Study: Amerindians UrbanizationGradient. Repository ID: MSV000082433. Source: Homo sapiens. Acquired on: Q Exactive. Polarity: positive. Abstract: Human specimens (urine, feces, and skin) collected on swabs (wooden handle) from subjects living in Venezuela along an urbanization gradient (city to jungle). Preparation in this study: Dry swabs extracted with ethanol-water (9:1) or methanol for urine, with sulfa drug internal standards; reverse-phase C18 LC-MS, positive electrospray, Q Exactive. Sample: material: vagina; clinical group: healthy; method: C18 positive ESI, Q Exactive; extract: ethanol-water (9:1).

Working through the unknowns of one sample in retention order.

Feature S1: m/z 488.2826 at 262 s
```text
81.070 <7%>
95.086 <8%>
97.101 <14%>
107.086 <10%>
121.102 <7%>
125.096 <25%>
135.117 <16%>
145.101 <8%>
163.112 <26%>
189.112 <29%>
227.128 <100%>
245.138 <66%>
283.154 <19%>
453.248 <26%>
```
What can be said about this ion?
Ion formula probably C24H42NO9+. This ion alone may not settle the call. Confidence 0.64.
Peaks: 81.070 C6H9+; 95.086 C7H11+; 97.101 C7H13+; 107.086 C8H11+; 145.101 C11H13+; 163.112 C11H15O+; 189.112 C9H17O4+; 227.128 C12H19O4+; 245.138 C12H21O5+; 283.154 C15H23O5+; 453.248 C24H37O8+ (loss of H2O + NH3)

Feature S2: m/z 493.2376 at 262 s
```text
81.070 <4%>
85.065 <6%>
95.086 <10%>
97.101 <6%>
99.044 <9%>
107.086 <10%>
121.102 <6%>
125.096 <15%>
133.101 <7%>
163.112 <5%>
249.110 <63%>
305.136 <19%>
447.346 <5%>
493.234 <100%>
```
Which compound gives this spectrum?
Small ions: 163.112 C11H15O+, 107.086 C8H11+, 97.101 C7H13+, 95.086 C7H11+, 85.065 C5H9O+, 81.070 C6H9+.

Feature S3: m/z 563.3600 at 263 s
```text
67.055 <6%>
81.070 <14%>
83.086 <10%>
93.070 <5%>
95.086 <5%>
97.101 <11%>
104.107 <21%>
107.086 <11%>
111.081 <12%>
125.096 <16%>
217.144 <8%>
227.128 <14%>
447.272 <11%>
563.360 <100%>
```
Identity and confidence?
Small ions: 111.081 C7H11O+, 107.086 C8H11+, 104.107 C5H14NO+, 97.101 C7H13+, 95.086 C7H11+, 93.070 C7H9+, 83.086 C6H11+, 81.070 C6H9+, 67.055 C5H7+.

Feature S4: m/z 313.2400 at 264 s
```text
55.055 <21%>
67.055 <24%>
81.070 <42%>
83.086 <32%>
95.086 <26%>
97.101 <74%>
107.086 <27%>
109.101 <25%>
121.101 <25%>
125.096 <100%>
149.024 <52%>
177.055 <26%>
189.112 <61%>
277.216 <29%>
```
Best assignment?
Ion C18H33O4+, likely [M+H]+ of C18H32O4; structure open. Confidence 0.73.
Peaks: 55.055 C4H7+; 67.055 C5H7+; 81.070 C6H9+; 83.086 C6H11+; 95.086 C7H11+; 97.101 C7H13+; 107.086 C8H11+; 109.101 C8H13+; 189.112 C9H17O4+; 277.216 C18H29O2+ (loss of 2 H2O)

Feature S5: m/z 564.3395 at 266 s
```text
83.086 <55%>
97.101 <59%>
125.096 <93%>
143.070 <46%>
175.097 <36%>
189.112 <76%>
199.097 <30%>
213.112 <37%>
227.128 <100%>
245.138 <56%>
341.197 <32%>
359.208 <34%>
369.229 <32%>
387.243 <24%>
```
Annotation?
Ion formula probably C27H50NO11+.
Peaks: 83.086 C6H11+; 97.101 C7H13+; 143.070 C7H11O3+; 175.097 C8H15O4+; 189.112 C9H17O4+; 199.097 C10H15O4+; 213.112 C11H17O4+; 227.128 C12H19O4+; 245.138 C12H21O5+; 341.197 C18H29O6+; 359.208 C18H31O7+; 369.229 C20H33O6+

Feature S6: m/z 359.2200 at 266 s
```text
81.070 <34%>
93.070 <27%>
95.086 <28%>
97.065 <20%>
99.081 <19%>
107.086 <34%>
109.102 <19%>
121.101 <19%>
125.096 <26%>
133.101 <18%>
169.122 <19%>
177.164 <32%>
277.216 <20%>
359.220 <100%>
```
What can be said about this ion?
Ion formula probably C20H32NaO4+. This ion alone may not settle the call. Confidence 0.87.
Peaks: 81.070 C6H9+; 93.070 C7H9+; 95.086 C7H11+; 97.065 C6H9O+; 99.081 C6H11O+; 107.086 C8H11+; 109.102 C8H13+; 169.122 C10H17O2+; 177.164 C13H21+; 277.216 C18H29O2+ (loss of C2H3NaO2); 359.220 C20H32NaO4+ precursor

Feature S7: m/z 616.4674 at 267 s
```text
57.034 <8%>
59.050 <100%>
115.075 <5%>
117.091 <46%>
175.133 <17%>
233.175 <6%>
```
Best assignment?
[M+NH4]+ of C30H62O11, probably PPG (10), CC(O)COC(C)COC(C)COC(C)COC(C)COC(C)COC(C)COC(C)COC(C)COC(C)CO. Confidence 0.81.
Possible structures for C30H62O11 [M+NH4]+ (probability): PPG (10), CC(O)COC(C)COC(C)COC(C)COC(C)COC(C)COC(C)COC(C)COC(C)COC(C)CO, p=81%; CC(O)COC(C)COC(C)COC(C)COC(C)COCC(C)OCC(C)OCC(C)OCC(C)OCC(C)O, p=6%; none of these, p=13%
Peaks: 57.034 C3H5O+; 59.050 C3H7O+; 115.075 C6H11O2+; 117.091 C6H13O2+; 175.133 C9H19O3+; 233.175 C12H25O4+

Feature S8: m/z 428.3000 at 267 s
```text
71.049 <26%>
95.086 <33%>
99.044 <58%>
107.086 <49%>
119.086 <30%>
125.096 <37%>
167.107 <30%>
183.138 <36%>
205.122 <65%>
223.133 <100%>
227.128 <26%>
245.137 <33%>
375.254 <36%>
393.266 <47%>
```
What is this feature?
Ion C23H42NO6+, likely [M+NH4]+ of C23H38O6; structure open. Confidence 0.83.
Peaks: 71.049 C4H7O+; 95.086 C7H11+; 99.044 C5H7O2+; 107.086 C8H11+; 119.086 C9H11+; 167.107 C10H15O2+; 183.138 C11H19O2+; 205.122 C13H17O2+; 223.133 C13H19O3+; 227.128 C12H19O4+; 245.137 C12H21O5+; 375.254 C23H35O4+ (loss of 2 H2O + NH3); 393.266 C23H37O5+ (loss of H2O + NH3)

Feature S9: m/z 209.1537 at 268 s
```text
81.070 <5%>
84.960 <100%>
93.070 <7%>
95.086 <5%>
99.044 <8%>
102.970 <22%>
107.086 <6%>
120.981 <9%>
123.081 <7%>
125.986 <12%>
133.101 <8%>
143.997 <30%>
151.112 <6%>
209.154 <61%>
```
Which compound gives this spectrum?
Ion formula C13H21O2+; adduct and structure open. This scan alone may not settle the call. Much of the strong signal is not assigned to this ion.

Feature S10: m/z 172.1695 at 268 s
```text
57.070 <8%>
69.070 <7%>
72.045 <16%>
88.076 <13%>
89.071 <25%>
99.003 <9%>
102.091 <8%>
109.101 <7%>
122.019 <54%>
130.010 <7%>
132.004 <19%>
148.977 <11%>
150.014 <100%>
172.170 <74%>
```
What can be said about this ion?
Ion formula C10H22NO+; adduct and structure open. Much of the strong signal is not assigned to this ion.

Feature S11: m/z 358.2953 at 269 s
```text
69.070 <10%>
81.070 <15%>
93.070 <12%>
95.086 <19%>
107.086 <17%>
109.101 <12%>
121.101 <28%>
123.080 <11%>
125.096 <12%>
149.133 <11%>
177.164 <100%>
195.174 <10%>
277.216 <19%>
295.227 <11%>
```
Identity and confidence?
Ion C20H40NO4+, likely [M+NH4]+ of C20H36O4; structure open. Confidence 0.76.
Peaks: 69.070 C5H9+; 81.070 C6H9+; 93.070 C7H9+; 95.086 C7H11+; 107.086 C8H11+; 109.101 C8H13+; 149.133 C11H17+; 177.164 C13H21+; 195.174 C13H23O+; 277.216 C18H29O2+ (loss of C2H11NO2); 295.227 C18H31O3+ (loss of C2H9NO)

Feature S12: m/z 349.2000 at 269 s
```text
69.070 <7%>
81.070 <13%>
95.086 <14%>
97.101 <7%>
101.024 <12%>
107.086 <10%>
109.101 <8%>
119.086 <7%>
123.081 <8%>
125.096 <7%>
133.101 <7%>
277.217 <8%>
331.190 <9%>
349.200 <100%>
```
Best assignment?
Ion formula C20H29O5+; adduct and structure open. This scan alone may not settle the call. Confidence 0.95.
Peaks: 69.070 C5H9+; 81.070 C6H9+; 95.086 C7H11+; 97.101 C7H13+; 101.024 C4H5O3+; 107.086 C8H11+; 109.101 C8H13+; 119.086 C9H11+; 277.217 C18H29O2+ (loss of C2O3); 331.190 C20H27O4+ (loss of H2O); 349.200 C20H29O5+ precursor

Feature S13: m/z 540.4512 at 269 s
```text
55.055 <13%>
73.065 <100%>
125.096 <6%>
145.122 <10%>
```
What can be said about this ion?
Small ions: 73.065 C4H9O+, 55.055 C4H7+. Ranked ion formulas (unconfirmed): C34H58N3O2+ (89% of fragment height).

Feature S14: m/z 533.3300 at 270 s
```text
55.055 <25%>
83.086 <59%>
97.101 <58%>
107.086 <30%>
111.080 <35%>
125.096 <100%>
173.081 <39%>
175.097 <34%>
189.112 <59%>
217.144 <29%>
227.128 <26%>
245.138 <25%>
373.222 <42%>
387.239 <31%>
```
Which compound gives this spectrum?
Ion formula probably C27H49O10+.
Peaks: 55.055 C4H7+; 83.086 C6H11+; 97.101 C7H13+; 107.086 C8H11+; 111.080 C7H11O+; 173.081 C8H13O4+; 175.097 C8H15O4+; 189.112 C9H17O4+; 217.144 C11H21O4+; 227.128 C12H19O4+; 245.138 C12H21O5+; 373.222 C19H33O7+; 387.239 C20H35O7+

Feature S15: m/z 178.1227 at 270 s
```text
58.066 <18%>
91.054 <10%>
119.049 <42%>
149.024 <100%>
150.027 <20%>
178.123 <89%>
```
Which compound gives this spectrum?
Ion C11H16NO+, likely [M]+ of C11H16NO; structure open.

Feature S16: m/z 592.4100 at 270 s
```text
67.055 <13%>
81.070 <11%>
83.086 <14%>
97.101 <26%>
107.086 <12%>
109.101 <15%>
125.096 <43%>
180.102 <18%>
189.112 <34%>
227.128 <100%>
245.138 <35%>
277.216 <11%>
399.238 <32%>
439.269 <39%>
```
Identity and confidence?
Small ions: 109.101 C8H13+, 107.086 C8H11+, 97.101 C7H13+, 83.086 C6H11+, 81.070 C6H9+, 67.055 C5H7+.

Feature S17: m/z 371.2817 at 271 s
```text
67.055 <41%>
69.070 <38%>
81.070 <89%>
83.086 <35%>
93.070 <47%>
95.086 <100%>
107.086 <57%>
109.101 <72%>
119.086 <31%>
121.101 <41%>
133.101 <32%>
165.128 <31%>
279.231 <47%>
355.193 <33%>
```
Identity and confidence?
Ion formula C21H39O5+; adduct and structure open. Confidence 0.99.
Peaks: 67.055 C5H7+; 69.070 C5H9+; 81.070 C6H9+; 83.086 C6H11+; 93.070 C7H9+; 95.086 C7H11+; 107.086 C8H11+; 109.101 C8H13+; 119.086 C9H11+; 165.128 C11H17O+; 279.231 C18H31O2+ (loss of C3H8O3)

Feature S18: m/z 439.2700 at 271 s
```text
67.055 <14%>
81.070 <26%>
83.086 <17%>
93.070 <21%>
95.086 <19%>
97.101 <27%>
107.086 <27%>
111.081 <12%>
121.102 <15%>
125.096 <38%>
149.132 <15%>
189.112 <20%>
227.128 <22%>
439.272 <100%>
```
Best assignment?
Ion formula probably C24H39O7+. Confidence 0.74.
Peaks: 67.055 C5H7+; 81.070 C6H9+; 83.086 C6H11+; 93.070 C7H9+; 95.086 C7H11+; 97.101 C7H13+; 107.086 C8H11+; 111.081 C7H11O+; 149.132 C11H17+; 189.112 C9H17O4+; 227.128 C12H19O4+; 439.272 C24H39O7+ precursor

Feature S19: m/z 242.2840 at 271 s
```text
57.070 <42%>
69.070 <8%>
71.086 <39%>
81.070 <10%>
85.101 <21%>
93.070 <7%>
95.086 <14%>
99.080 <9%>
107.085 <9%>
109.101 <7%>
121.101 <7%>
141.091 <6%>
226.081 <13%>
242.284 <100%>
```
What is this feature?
Ion formula C16H36N+; adduct and structure open. This scan alone may not settle the call. Confidence 0.98.
Peaks: 57.070 C4H9+; 69.070 C5H9+; 71.086 C5H11+; 85.101 C6H13+; 242.284 C16H36N+ precursor

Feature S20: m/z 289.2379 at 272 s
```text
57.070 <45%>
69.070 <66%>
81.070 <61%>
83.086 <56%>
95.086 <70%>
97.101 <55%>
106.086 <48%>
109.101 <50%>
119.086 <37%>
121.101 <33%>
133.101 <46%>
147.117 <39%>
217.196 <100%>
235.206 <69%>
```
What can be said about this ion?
Ion C16H33O4+, likely [M+H]+ of C16H32O4; structure open. Confidence 0.98.
Possible structures for C16H32O4 [M+H]+ (probability): 10,16-dihydroxyhexadecanoic acid, O=C(O)CCCCCCCCC(O)CCCCCCO, p=13%; 9,16-dihydroxy-palmitic acid, O=C(O)CCCCCCCC(O)CCCCCCCO, p=5%; 11,16-dihydroxyhexadecanoic acid, O=C(O)CCCCCCCCCC(O)CCCCCO, p=3%; none of these, p=79%
Peaks: 57.070 C4H9+; 69.070 C5H9+; 81.070 C6H9+; 83.086 C6H11+; 95.086 C7H11+; 97.101 C7H13+; 109.101 C8H13+; 119.086 C9H11+; 147.117 C11H15+; 217.196 C16H25+ (loss of H8O4); 235.206 C16H27O+ (loss of 3 H2O)

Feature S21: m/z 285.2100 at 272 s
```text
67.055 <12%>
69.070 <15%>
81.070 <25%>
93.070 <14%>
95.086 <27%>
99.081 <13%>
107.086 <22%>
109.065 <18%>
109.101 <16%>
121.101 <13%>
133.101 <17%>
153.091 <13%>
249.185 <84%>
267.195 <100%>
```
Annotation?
Small ions: 109.101 C8H13+, 107.086 C8H11+, 95.086 C7H11+, 93.070 C7H9+, 81.070 C6H9+, 69.070 C5H9+, 67.055 C5H7+.

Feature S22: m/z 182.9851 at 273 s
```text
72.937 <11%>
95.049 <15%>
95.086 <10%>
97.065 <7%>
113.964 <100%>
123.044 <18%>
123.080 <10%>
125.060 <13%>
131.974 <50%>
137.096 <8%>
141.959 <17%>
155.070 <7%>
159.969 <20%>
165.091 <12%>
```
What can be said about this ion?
Likely iron adduct ion: FeC5H7N2O2+. This scan alone may not settle the call. Confidence 0.92.

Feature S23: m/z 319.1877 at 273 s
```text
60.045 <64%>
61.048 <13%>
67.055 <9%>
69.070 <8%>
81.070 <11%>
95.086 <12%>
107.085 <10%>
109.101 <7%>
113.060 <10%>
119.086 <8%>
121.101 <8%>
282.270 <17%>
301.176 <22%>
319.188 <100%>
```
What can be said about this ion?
Ion formula C17H28NaO4+; adduct and structure open. This scan alone may not settle the call.

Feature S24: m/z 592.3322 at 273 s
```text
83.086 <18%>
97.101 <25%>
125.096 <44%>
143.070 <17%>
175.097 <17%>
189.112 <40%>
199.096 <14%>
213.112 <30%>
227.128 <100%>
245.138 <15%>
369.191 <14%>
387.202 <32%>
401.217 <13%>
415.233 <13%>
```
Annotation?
Ion formula probably C28H50NO12+.
Peaks: 83.086 C6H11+; 97.101 C7H13+; 143.070 C7H11O3+; 175.097 C8H15O4+; 189.112 C9H17O4+; 199.096 C10H15O4+; 213.112 C11H17O4+; 227.128 C12H19O4+; 245.138 C12H21O5+; 369.191 C19H29O7+; 387.202 C19H31O8+; 401.217 C20H33O8+; 415.233 C21H35O8+

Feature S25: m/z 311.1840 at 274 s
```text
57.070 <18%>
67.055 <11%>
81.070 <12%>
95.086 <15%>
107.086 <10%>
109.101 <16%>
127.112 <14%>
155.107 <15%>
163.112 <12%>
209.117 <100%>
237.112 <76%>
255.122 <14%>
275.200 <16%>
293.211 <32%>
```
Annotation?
Ion C17H27O5+, likely [M+H]+ of C17H26O5; structure open. Confidence 0.87.
Peaks: 57.070 C4H9+; 67.055 C5H7+; 81.070 C6H9+; 95.086 C7H11+; 107.086 C8H11+; 109.101 C8H13+; 127.112 C8H15O+; 155.107 C9H15O2+; 163.112 C11H15O+; 209.117 C12H17O3+; 237.112 C13H17O4+ (loss of C4H10O); 255.122 C13H19O5+ (loss of C4H8)

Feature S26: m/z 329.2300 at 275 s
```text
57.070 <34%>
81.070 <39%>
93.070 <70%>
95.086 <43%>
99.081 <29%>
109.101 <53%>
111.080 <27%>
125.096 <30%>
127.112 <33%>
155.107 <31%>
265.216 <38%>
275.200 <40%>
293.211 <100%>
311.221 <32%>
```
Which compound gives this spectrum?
Ion C18H33O5+, likely [M+H]+ of C18H32O5; structure open. Confidence 0.89.
Peaks: 57.070 C4H9+; 81.070 C6H9+; 93.070 C7H9+; 95.086 C7H11+; 99.081 C6H11O+; 109.101 C8H13+; 111.080 C7H11O+; 127.112 C8H15O+; 155.107 C9H15O2+; 265.216 C17H29O2+ (loss of CH2O2 + H2O); 275.200 C18H27O2+ (loss of 3 H2O); 293.211 C18H29O3+ (loss of 2 H2O); 311.221 C18H31O4+ (loss of H2O)

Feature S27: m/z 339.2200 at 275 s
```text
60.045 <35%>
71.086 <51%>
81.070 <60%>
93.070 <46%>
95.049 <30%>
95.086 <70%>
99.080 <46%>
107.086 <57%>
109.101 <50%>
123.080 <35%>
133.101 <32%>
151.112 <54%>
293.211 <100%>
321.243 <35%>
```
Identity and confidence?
Small ions: 151.112 C10H15O+, 109.101 C8H13+, 107.086 C8H11+, 95.086 C7H11+, 93.070 C7H9+, 81.070 C6H9+, 71.086 C5H11+, 60.045 C2H6NO+.

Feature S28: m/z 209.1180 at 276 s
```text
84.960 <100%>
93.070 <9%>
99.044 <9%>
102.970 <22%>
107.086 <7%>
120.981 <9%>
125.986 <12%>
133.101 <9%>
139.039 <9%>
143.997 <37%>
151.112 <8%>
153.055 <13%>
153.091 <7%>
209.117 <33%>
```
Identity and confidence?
Ion formula C12H17O3+; adduct and structure open. This scan alone may not settle the call. Much of the strong signal is not assigned to this ion.

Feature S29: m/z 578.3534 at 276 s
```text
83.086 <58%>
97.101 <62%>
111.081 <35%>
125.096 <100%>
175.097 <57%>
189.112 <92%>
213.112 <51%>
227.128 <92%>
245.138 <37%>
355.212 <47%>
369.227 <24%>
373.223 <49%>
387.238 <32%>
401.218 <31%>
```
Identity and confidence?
Ion formula probably C28H52NO11+.
Peaks: 83.086 C6H11+; 97.101 C7H13+; 111.081 C7H11O+; 175.097 C8H15O4+; 189.112 C9H17O4+; 213.112 C11H17O4+; 227.128 C12H19O4+; 245.138 C12H21O5+; 355.212 C19H31O6+; 369.227 C20H33O6+; 373.223 C19H33O7+; 387.238 C20H35O7+; 401.218 C20H33O8+
